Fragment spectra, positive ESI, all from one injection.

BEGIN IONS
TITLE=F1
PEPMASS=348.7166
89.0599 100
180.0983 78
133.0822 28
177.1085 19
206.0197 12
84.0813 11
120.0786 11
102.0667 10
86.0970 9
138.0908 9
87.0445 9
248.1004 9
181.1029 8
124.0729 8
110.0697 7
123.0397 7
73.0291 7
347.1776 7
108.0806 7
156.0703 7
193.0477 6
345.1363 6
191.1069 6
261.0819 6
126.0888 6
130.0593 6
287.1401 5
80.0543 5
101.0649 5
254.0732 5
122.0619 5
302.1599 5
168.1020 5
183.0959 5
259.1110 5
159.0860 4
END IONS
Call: Small ions: 89.0599 C4H9O2+, 87.0445 C4H7O2+, 86.0970 C5H12N+, 84.0813 C5H10N+, 73.0291 C3H5O2+. RT 3.6 min.

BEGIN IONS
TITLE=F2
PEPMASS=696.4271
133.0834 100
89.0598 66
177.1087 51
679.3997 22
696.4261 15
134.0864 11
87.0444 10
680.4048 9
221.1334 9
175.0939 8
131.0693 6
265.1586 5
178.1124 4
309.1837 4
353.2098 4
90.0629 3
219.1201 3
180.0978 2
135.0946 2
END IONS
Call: Mass differences fit NH3 to 679.3997. Small ions: 89.0598 C4H9O2+, 87.0444 C4H7O2+. RT 3.6 min.

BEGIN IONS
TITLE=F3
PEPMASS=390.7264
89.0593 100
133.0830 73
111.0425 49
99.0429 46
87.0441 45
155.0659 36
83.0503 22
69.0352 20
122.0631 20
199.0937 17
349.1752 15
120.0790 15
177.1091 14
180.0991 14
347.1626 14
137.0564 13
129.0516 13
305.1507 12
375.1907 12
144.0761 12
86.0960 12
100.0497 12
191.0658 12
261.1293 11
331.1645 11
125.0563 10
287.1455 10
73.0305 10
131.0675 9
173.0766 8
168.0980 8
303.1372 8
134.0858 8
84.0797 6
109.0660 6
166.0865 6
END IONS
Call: Small ions: 109.0660 C7H9O+, 89.0593 C4H9O2+, 87.0441 C4H7O2+, 86.0960 C5H12N+, 84.0797 C5H10N+, 83.0503 C5H7O+. RT 3.6 min.

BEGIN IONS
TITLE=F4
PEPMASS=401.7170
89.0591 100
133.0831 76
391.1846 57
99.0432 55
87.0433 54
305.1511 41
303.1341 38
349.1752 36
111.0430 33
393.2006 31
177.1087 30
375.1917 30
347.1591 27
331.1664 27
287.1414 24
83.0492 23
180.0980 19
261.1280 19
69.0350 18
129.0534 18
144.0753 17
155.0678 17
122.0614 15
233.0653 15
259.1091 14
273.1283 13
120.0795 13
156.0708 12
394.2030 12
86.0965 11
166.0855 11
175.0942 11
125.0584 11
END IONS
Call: Small ions: 144.0753 C5H10N3O2+, 89.0591 C4H9O2+, 87.0433 C4H7O2+, 86.0965 C5H12N+, 69.0350 C4H5O+. RT 3.6 min.

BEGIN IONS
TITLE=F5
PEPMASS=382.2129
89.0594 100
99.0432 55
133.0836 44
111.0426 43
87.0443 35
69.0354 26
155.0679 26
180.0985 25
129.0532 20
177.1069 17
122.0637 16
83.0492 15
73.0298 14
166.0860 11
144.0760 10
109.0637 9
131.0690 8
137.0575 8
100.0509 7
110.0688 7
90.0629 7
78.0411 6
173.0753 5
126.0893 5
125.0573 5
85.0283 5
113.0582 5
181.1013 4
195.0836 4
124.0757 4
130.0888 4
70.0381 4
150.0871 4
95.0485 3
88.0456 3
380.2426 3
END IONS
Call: Small ions: 89.0594 C4H9O2+, 87.0443 C4H7O2+, 73.0298 C3H5O2+. RT 3.6 min.

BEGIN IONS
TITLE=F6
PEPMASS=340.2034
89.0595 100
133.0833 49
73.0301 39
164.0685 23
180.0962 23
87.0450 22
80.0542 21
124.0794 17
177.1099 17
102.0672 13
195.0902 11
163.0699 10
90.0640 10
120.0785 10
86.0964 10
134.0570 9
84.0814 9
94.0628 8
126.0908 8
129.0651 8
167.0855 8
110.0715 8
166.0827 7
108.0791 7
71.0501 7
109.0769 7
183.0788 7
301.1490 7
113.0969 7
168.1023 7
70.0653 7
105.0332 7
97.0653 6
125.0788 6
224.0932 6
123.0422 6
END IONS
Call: Small ions: 109.0769 C6H9N2+, 89.0595 C4H9O2+, 87.0450 C4H7O2+, 86.0964 C5H12N+, 84.0814 C5H10N+, 70.0653 C4H8N+. RT 3.6 min.

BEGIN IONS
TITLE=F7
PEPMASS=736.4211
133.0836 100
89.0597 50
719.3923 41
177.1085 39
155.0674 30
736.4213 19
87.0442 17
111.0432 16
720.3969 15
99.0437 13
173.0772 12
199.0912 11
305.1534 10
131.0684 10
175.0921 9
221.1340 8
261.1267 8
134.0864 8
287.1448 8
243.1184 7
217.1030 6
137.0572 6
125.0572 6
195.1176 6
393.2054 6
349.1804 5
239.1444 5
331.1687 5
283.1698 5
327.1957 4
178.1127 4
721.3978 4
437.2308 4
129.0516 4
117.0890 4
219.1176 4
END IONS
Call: Mass differences fit NH3 to 719.3923. Small ions: 89.0597 C4H9O2+, 87.0442 C4H7O2+. RT 3.6 min.

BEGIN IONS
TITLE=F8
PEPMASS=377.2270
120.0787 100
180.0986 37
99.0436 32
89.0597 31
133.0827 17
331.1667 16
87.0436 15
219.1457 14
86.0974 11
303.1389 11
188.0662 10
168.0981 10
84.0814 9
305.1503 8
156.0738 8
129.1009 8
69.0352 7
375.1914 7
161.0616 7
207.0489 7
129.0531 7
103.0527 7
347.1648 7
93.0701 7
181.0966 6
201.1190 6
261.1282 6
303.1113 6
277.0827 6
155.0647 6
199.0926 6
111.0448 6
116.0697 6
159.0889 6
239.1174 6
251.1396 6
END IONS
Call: Best ion formula, uncertain: C17H33N2O7+. This spectrum alone may not be enough to confirm it. Estimated probability 0.51. RT 3.6 min.
Annotated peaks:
84.0814: C5H10N+
86.0974: C5H12N+
87.0436: C4H7O2+
89.0597: C4H9O2+
93.0701: C7H9+
99.0436: C5H7O2+
103.0527: C8H7+
111.0448: C6H7O2+
116.0697: C5H10NO2+
129.0531: C6H9O3+
129.1009: C6H13N2O+
155.0647: C3H11N2O5+
181.0966: C9H13N2O2+
199.0926: C5H15N2O6+
207.0489: C7H11O7+

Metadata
Species: Homo sapiens
Acquired on: maXis
Preparation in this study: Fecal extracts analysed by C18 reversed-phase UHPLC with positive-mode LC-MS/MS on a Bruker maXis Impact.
Material: feces
Treatment: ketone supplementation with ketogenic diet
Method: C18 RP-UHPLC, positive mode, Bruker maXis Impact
Time: post supplementation
Dataset: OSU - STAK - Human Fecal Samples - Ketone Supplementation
Keywords: fecal, ketone, human
